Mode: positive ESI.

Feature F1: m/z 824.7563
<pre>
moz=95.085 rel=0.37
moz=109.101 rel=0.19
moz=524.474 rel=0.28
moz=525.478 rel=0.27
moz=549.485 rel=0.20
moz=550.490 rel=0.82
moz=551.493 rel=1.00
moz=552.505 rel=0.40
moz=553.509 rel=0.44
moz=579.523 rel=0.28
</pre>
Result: By mass alone: 109.101 C8H13+, 95.085 C7H11+. Retention 70.6 min.

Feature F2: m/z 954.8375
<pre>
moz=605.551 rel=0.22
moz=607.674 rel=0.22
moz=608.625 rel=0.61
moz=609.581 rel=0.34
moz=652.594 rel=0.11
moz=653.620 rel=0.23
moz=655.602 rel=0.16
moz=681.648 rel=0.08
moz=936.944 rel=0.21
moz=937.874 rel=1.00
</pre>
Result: Ion formula probably C61H110NO6+. The selected precursor is its M+2 isotope peak. (p = 0.64). Retention 71.9 min.

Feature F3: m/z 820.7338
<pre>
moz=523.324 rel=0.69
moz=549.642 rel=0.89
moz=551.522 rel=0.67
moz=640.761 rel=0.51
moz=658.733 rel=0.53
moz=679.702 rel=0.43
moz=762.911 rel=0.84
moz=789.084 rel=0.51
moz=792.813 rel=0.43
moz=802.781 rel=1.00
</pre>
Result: Ion formula C51H98NO6+; adduct and structure open. This scan alone may not settle the call. Retention 69.8 min.

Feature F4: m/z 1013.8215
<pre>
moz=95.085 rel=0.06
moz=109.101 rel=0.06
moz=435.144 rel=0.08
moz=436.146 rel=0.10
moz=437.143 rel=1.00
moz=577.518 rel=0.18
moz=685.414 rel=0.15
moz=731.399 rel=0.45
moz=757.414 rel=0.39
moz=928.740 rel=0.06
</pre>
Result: Ion formula probably C65H109N2O6+. Another ion of the same compound would help confirm this. Retention 70.4 min.

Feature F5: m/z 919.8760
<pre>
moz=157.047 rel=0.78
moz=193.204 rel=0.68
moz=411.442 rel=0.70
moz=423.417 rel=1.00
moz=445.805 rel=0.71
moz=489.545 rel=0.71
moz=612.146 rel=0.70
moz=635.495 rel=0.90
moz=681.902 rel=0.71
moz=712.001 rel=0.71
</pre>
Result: Ion formula probably C58H115N2O5+. This scan alone may not settle the call. Retention 71.8 min.

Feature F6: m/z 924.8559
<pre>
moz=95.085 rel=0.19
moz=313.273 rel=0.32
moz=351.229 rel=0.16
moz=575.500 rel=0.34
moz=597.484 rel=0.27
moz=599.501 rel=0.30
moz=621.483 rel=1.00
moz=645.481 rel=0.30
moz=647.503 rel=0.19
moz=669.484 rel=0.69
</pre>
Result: By mass alone: 95.085 C7H11+. Retention 69.7 min.

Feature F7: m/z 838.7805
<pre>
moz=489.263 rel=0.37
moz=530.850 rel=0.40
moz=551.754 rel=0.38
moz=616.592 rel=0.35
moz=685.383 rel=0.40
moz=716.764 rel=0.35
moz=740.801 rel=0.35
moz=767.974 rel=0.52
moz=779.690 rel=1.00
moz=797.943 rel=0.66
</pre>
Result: Ion formula probably C52H104NO6+. Retention 71.7 min.

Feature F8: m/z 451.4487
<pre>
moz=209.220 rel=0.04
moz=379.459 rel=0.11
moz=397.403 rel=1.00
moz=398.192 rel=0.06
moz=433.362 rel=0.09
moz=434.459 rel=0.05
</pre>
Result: Ion formula probably C30H59O2+. Likely class: Fatty Acyls. (p = 0.84). Retention 71.8 min.
Candidates for C30H58O2 [M+H]+, with the chance of each: 0.07 Cetyl myristoleate, CCCCC=CCCCCCCCC(=O)OCCCCCCCCCCCCCCCC | 0.05 Lauryl oleate, CCCCCCCCC=CCCCCCCCC(=O)OCCCCCCCCCCCC | 0.03 [(Z)-pentadec-5-enyl] pentadecanoate, CCCCCCCCCC=CCCCCOC(=O)CCCCCCCCCCCCCC | 0.85 other

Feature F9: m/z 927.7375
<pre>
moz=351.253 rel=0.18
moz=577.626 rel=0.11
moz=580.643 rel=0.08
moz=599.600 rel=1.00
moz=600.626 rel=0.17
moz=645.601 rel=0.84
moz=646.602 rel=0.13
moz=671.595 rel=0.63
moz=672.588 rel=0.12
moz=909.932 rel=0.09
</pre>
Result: Ion formula C59H100NaO6+; adduct and structure open. This scan alone may not settle the call. (p = 0.96). Retention 70.4 min.

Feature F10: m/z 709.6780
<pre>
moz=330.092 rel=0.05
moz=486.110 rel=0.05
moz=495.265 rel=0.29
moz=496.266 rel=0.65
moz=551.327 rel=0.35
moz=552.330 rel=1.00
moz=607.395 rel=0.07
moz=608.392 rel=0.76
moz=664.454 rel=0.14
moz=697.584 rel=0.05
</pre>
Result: Ion formula probably C44H89N2O4+. Another ion of the same compound would help confirm this. Much of the strong signal is not assigned to this ion. Retention 70.4 min.

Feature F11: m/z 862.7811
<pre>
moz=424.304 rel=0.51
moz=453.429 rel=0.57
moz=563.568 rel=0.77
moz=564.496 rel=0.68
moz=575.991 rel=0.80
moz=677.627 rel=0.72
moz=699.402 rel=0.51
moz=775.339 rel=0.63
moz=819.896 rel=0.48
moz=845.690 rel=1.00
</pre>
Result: Ion formula probably C54H104NO6+. Retention 71.2 min.

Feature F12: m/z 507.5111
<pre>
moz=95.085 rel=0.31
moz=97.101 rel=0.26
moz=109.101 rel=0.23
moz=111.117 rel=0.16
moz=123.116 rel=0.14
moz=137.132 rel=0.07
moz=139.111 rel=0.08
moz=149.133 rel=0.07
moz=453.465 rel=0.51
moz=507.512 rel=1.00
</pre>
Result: Ion formula probably C34H67O2+. (p = 0.52). Retention 71.9 min.

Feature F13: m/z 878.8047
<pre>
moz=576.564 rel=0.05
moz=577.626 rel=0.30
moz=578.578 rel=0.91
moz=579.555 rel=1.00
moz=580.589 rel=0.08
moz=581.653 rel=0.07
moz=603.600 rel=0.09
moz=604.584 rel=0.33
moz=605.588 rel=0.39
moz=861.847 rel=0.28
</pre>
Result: Ion formula probably C55H106NO6+. The selected precursor is its M+2 isotope peak. Retention 71.5 min.

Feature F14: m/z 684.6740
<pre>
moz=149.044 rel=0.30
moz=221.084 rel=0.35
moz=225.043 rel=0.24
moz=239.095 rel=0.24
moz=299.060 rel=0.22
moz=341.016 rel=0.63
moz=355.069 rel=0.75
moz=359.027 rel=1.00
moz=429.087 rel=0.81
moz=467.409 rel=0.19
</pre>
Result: No annotation. Retention 70.9 min.

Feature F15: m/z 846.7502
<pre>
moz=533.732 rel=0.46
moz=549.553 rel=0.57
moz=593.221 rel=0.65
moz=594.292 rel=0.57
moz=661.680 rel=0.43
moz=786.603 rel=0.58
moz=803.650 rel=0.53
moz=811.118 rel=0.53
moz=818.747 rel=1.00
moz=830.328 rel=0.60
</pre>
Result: Ion formula probably C53H100NO6+. Retention 69.9 min.

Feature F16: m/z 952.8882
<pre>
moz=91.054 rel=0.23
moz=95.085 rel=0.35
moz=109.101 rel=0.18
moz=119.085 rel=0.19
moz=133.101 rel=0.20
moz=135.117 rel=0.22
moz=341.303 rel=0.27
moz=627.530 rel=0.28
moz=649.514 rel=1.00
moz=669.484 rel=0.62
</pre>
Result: By mass alone: 135.117 C10H15+, 133.101 C10H13+, 119.085 C9H11+, 95.085 C7H11+, 91.054 C7H7+. Commonly read as 91.054 (benzyl or tropylium), though other structures fit. Retention 70.7 min.

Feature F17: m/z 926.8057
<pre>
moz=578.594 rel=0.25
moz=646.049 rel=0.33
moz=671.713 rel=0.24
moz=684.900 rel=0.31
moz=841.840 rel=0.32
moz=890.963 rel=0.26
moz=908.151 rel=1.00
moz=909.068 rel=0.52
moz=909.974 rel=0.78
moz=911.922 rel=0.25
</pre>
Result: Ion formula C59H106NO6+; adduct and structure open. The selected precursor is its M+2 isotope peak. Retention 70.8 min.

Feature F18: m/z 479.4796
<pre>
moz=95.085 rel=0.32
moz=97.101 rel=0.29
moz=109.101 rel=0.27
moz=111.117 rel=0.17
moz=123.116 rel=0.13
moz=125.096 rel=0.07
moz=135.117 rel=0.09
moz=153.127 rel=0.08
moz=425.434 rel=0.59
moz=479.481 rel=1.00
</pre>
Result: Ion formula probably C32H63O2+. (p = 0.58). Retention 71.0 min.

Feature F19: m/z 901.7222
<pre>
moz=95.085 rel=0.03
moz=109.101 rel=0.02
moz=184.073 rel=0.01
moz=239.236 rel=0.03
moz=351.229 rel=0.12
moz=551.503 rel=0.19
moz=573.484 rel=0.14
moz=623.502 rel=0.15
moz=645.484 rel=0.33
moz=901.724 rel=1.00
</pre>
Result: Ion formula probably C57H98NaO6+. Retention 70.3 min.

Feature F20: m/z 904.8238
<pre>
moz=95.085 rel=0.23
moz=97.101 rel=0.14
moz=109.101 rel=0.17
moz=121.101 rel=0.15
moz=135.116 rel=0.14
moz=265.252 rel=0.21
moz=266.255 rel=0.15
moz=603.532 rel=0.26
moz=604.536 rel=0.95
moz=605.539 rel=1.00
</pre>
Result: Ion formula probably C57H110NO6+. This scan alone may not settle the call. Retention 71.5 min.

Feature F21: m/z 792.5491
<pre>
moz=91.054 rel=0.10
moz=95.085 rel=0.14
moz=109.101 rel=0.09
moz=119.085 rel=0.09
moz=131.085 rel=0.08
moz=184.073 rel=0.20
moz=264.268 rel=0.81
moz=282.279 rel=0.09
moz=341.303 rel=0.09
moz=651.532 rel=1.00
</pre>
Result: Precursor loses C2H8NO4P to 651.532. Assigned ions: 264.268 C18H34N+, 184.073 C5H15NO4P+, 95.085 C7H11+, 91.054 C7H7+. Ion formula C45H79NO8P+; adduct and structure open. (p = 1.00). Retention 70.3 min.

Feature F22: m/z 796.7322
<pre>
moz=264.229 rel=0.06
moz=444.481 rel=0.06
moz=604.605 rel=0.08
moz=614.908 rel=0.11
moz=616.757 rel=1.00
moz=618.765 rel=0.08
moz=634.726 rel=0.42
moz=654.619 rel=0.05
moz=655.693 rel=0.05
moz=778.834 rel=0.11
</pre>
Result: Ion formula probably C49H98NO6+. This scan alone may not settle the call. Retention 70.5 min.

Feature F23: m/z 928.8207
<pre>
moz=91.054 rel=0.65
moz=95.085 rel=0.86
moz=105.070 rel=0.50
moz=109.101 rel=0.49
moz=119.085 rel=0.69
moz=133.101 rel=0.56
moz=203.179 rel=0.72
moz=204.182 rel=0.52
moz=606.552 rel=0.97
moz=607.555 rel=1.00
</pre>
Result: Ion formula probably C59H108NO6+. The selected precursor is its M+2 isotope peak. (p = 0.63). Retention 71.4 min.

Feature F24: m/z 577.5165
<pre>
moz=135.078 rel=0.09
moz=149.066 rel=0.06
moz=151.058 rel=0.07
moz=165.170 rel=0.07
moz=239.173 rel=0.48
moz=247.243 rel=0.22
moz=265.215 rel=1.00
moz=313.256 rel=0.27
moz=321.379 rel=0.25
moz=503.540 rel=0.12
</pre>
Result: Ion formula probably C37H69O4+. Retention 71.5 min.

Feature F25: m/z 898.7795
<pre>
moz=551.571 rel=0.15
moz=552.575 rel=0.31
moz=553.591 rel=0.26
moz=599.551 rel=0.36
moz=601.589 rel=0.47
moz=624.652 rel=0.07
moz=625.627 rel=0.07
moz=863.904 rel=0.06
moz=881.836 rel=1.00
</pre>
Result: Ion formula C57H104NO6+; adduct and structure open. This scan alone may not settle the call. Retention 70.2 min.

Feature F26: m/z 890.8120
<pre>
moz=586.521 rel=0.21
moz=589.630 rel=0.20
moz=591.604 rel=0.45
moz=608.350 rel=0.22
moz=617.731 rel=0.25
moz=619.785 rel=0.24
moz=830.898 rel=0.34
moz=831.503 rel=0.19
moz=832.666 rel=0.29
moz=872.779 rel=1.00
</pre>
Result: Ion formula probably C56H108NO6+. Retention 72.0 min.

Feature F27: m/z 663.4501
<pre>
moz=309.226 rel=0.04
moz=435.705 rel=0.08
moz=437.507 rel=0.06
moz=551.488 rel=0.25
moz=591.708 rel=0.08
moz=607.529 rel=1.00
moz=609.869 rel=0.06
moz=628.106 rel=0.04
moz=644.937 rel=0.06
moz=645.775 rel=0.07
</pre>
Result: Ion formula C42H64O4P+; adduct and structure open. This scan alone may not settle the call. Retention 70.4 min.

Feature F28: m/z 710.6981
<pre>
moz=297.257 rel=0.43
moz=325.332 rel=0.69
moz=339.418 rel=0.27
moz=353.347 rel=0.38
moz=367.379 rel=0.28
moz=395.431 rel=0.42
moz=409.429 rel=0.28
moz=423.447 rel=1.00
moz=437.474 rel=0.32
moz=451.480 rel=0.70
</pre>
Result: Ion formula probably C45H92NO4+. Retention 71.6 min.

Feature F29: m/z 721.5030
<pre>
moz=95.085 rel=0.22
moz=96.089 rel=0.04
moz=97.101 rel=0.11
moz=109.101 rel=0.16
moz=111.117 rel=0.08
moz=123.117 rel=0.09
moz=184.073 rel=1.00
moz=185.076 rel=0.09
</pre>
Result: By mass alone: 123.117 C9H15+, 111.117 C8H15+, 109.101 C8H13+, 97.101 C7H13+, 95.085 C7H11+. Retention 71.8 min.

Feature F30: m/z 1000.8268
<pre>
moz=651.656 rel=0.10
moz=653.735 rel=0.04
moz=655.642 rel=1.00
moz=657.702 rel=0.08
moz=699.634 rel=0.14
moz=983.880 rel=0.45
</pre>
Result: Ion formula probably C65H110NO6+. Retention 71.0 min.

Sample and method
Organism or sample type: Mus musculus
Instrument: LTQ Orbitrap Velos
Strain: C57BL/6J
Treatment: West Nile virus E218A mutant
Time: 1 days
Material: brain cortex
Method: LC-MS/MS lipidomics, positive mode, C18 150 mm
Extract: MPLEx chloroform/methanol, lipid phase
Project: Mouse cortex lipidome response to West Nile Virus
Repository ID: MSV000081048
